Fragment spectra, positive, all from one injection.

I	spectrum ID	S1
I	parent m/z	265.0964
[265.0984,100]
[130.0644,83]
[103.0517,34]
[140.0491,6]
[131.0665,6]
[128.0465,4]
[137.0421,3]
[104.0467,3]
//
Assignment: Ion formula probably C16H13N2O2+. This scan alone may not settle the call. Eluted at 520 s.
Assigned peaks: 130.0644 C9H8N+ (loss of C7H5NO2); 140.0491 C10H6N+ (loss of C6H7NO2); 265.0984 precursor
Candidates for C16H12N2O2 [M+H]+, with the chance of each: Perlolyrine, OCc1ccc(-c2nccc3c2[nH]c2ccccc23)o1 14%; OCc1ccc(-c2nccc3[nH]c4ccccc4c23)o1 4%; not listed 82%

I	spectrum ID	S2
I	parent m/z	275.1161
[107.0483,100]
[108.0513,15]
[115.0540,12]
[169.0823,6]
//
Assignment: Ion formula probably C18H15N2O+. Eluted at 521 s.
Assigned peaks: 107.0483 C7H7O+ (loss of C11H8N2); 115.0540 C9H7+ (loss of C9H8N2O)

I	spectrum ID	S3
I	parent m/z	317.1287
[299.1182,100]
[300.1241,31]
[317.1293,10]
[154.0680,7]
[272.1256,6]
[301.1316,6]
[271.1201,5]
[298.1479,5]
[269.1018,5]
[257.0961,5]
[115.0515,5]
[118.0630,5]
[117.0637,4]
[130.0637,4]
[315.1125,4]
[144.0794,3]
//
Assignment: Losses from the precursor: H2O to 299.1182. Tentative formulas, best first: C17H18FN2O3+, score 0.79; C12H21N4O4S+, score 0.09. If right, neutral C17H17FN2O3, [M+H]+. Under C17H18FN2O3+: assigned ions: 299.1182 C17H16FN2O2+, 272.1256 C16H18NO3+, 271.1201 C16H16FN2O+, 257.0961 C16H14FO2+, 118.0630 C8H8N+, 117.0637 C4H9N2O2+, 115.0515 C4H7N2O2+. Eluted at 522 s.

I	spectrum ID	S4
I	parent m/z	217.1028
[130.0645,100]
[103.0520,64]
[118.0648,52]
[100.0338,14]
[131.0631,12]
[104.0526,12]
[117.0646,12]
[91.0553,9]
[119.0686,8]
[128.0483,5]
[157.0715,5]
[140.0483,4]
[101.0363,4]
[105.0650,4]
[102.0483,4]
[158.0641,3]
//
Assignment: Tentative formulas, best first: C9H17N2O2S+, score 0.13. Eluted at 527 s.

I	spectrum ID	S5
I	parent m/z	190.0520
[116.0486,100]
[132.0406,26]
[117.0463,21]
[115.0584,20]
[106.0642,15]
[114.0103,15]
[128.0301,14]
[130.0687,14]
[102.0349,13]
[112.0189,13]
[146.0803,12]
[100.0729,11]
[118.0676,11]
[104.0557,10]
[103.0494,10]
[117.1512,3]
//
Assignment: C10H8NO3+; most likely C10H7NO3 as [M+H]+. No structure assigned. This scan alone may not settle the call. Eluted at 528 s.
Assigned peaks: 102.0349 C7H4N+ (loss of C3H4O3); 106.0642 C7H8N+ (loss of C3O3); 116.0486 C8H6N+ (loss of C2H2O3)
Candidates for C10H7NO3 [M+H]+, with the chance of each: 4-oxo-1H-quinoline-3-carboxylic acid, O=C(O)c1cnc2ccccc2c1O 11%; 2-oxidoisoquinolin-2-ium-3-carboxylic acid, O=C(O)c1cc2ccccc2c[n+]1[O-] 3%; 2-(2-oxo-2H-indol-3-yl)acetic acid, O=C(O)CC1=c2ccccc2=NC1=O 3%; not listed 83%

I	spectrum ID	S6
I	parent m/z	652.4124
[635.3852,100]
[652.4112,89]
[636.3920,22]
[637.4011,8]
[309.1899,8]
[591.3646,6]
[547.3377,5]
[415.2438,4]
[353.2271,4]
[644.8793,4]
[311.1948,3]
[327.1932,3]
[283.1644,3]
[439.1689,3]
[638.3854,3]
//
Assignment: Losses from the precursor: NH3 to 635.3852. Tentative formulas, best first: C41H54N3O4+, score 0.22; C34H58N3O9+, score 0.18. Eluted at 528 s.

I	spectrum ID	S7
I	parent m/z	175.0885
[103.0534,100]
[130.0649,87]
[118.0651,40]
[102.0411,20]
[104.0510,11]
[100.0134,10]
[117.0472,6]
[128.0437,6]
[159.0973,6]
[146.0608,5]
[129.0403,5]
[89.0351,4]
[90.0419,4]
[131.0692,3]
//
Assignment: C10H11N2O+; most likely C10H10N2O as [M+H]+. No structure assigned. Eluted at 531 s.
Assigned peaks: 103.0534 C8H7+ (loss of C2H4N2O); 118.0651 C8H8N+ (loss of C2H3NO); 130.0649 C9H8N+ (loss of CH3NO); 146.0608 C9H8NO+ (loss of CH3N)
Candidates for C10H10N2O [M+H]+, with the chance of each: indole-3-acetamide, NC(=O)Cc1c[nH]c2ccccc12 12%; (NE)-N-[2-(1H-indol-3-yl)ethylidene]hydroxylamine, ON=CCc1c[nH]c2ccccc12 5%; not listed 83%

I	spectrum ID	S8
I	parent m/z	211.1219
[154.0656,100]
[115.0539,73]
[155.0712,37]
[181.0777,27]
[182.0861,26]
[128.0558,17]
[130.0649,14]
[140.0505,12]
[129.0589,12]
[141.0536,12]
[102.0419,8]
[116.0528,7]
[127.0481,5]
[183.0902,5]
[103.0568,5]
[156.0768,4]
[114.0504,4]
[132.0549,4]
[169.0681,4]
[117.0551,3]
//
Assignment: C14H15N2+; most likely C14H14N2 as [M+H]+. No structure assigned. Eluted at 533 s.
Assigned peaks: 115.0539 C9H7+ (loss of C5H8N2); 130.0649 C9H8N+ (loss of C5H7N); 140.0505 C10H6N+ (loss of C4H9N); 154.0656 C11H8N+ (loss of C3H7N)
Candidates for C14H14N2 [M+H]+, with the chance of each: 1-propyl-9H-pyrido[3,4-b]indole, CCCc1nccc2c1[nH]c1ccccc12 46%; 3-Amino-9-ethylcarbazole, CCn1c2ccccc2c2cc(N)ccc21 4%; not listed 50%

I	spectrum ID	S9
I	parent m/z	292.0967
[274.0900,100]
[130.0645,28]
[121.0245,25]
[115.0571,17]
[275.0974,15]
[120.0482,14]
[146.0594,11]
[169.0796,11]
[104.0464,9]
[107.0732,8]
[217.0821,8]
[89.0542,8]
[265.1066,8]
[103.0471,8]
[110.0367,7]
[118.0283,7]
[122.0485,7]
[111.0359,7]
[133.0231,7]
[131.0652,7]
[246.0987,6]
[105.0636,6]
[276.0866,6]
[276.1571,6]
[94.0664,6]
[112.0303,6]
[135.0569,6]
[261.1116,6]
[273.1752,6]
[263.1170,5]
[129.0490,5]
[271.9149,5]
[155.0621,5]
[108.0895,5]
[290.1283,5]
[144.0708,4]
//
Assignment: Small ions: 105.0636 C3H9N2O2+, 94.0664 C6H8N+. Eluted at 536 s.

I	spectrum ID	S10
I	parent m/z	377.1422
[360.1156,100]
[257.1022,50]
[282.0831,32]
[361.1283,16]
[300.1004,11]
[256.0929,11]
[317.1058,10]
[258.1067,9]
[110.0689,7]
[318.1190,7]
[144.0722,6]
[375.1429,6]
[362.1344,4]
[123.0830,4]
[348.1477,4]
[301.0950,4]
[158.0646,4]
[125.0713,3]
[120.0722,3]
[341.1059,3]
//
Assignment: Likely Riboflavin, Cc1cc2nc3c(=O)[nH]c(=O)nc-3n(CC(O)C(O)C(O)CO)c2cc1C (C17H20N4O6, [M+H]+). Class: Pteridines and derivatives. Eluted at 542 s.
Assigned peaks: 110.0689 C5H8N3+; 301.0950 C14H13N4O4+ (loss of C3H8O2); 360.1156 C17H18N3O6+ (loss of NH3)
Candidates for C17H20N4O6 [M+H]+, with the chance of each: Riboflavin, Cc1cc2nc3c(=O)[nH]c(=O)nc-3n(CC(O)C(O)C(O)CO)c2cc1C 71%; Cc1cc(CC(O)C(O)C(O)CO)c2nc3[nH]c(=O)[nH]c(=O)c3nc2c1C 5%; not listed 24%

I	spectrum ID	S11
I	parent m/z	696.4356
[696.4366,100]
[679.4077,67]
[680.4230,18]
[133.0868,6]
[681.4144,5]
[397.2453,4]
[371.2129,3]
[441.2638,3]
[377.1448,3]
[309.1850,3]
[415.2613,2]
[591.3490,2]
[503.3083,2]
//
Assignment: Losses from the precursor: NH3 to 679.4077. Tentative formulas, best first: C43H58N3O5+, score 0.16; C36H62N3O10+, score 0.12. Eluted at 545 s.

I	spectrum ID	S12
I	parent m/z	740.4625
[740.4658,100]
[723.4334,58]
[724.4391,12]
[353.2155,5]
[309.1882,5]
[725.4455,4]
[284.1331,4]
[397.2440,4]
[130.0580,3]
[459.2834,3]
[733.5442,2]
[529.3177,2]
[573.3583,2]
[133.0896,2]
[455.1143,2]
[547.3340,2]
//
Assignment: Tentatively HO-PEG16-OH, OCCOCCOCCOCCOCCOCCOCCOCCOCCOCCOCCOCCOCCOCCOCCOCCO or a related isomer (C32H66O17, [M+NH4]+). Eluted at 558 s.
Assigned peaks: 284.1331 C10H22NO8+; 309.1882 C14H29O7+; 353.2155 C16H33O8+; 723.4334 C32H67O17+ (loss of NH3); 740.4658 precursor
Candidates for C32H66O17 [M+NH4]+, with the chance of each: HO-PEG16-OH, OCCOCCOCCOCCOCCOCCOCCOCCOCCOCCOCCOCCOCCOCCOCCOCCO 49%; not listed 51%

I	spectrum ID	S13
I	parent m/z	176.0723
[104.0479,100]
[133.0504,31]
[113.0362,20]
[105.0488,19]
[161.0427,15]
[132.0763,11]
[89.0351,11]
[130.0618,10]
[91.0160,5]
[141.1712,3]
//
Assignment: C10H10NO2+; most likely C10H9NO2 as [M+H]+. No structure assigned. Eluted at 575 s.
Assigned peaks: 104.0479 C7H6N+ (loss of C3H4O2); 113.0362 C9H5+ (loss of CH5NO2)

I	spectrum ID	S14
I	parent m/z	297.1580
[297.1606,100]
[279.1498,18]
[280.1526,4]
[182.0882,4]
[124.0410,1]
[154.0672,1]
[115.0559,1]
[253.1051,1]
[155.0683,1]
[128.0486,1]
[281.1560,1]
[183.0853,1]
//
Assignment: C18H21N2O2+; most likely C18H20N2O2 as [M+H]+. No structure assigned. Eluted at 577 s.
Assigned peaks: 279.1498 C18H19N2O+ (loss of H2O); 297.1606 precursor
Candidates for C18H20N2O2 [M+H]+, with the chance of each: CC12CCC(c3c(C(=O)O)nn(-c4ccccc4)c31)C2(C)C 15%; CC1CC(=O)C2=C(C1)N1CCc3ccccc3C1CC2=NO 15%; 8,8-dipyridin-2-yloct-7-enoic acid, O=C(O)CCCCCC=C(c1ccccn1)c1ccccn1 4%; not listed 66%

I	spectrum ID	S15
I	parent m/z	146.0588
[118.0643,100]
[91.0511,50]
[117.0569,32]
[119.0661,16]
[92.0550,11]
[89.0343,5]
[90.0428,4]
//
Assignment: Composition C9H8NO+; not identified further. This scan alone may not settle the call. Eluted at 592 s.
Assigned peaks: 118.0643 C8H8N+ (loss of CO)

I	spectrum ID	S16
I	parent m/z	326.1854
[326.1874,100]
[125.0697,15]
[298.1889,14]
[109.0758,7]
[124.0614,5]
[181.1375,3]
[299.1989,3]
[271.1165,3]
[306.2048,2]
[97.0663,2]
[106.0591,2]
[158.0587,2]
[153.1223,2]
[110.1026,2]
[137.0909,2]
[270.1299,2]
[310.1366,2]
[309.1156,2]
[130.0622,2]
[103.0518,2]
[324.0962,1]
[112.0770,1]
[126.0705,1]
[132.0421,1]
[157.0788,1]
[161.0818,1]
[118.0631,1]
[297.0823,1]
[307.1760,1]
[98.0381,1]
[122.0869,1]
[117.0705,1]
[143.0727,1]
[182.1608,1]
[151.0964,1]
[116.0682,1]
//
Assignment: Losses from the precursor: CO to 298.1889. Small ions: 116.0682 C5H10NO2+, 112.0770 C6H10NO+. Eluted at 620 s.

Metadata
Organism: Bacteria (unidentified marine isolate)
MS platform: micrOTOF-Q II
Preparation in this study: Cultures in A1 liquid medium extracted with ethyl acetate; reverse phase C18 LC-MS on micrOTOF-Q II, electrospray positive mode.
This injection: insecticidal activity class: C; material: bacterial culture extract; medium: A1 liquid medium; extract: ethyl acetate; method: C18 reverse phase, ESI positive, micrOTOF-Q II
Project: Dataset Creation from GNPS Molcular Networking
